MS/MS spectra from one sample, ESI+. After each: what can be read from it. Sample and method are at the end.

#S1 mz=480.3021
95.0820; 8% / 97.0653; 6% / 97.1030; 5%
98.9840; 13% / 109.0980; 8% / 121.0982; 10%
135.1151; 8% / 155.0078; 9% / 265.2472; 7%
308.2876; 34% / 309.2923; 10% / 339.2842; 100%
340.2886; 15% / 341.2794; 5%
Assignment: Losses from the precursor: C2H8NO4P to 339.2842. Small ions: 97.0653 C6H9O+. Eluted at 405 s.

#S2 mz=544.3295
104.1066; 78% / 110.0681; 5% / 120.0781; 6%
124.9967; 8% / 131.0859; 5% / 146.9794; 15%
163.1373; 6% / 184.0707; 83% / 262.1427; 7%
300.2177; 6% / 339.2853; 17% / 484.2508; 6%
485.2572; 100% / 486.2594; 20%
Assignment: Losses from the precursor: C3H9N to 485.2572. Small ions: 131.0859 C10H11+, 104.1066 C5H14NO+. Possible markers: 104.1066 (choline). Eluted at 409 s.

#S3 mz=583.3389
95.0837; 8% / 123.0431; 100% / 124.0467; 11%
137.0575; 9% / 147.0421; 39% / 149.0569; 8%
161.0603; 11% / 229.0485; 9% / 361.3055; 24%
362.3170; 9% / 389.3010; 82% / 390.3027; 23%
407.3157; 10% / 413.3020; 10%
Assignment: No confident match or formula. Eluted at 412 s.

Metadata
Sample origin: Mus musculus
Instrument: maXis
This injection: background: antibiotic treated (ampicillin, vancomycin, neomycin, metronidazole); extract: methanol-water (7:3); method: C18 reverse phase, ESI positive, maXis Impact HD; material: ileum; treatment: gavage of Glycocholic acid; health: healthy
Dataset: Antibiotic Mice All Tissue
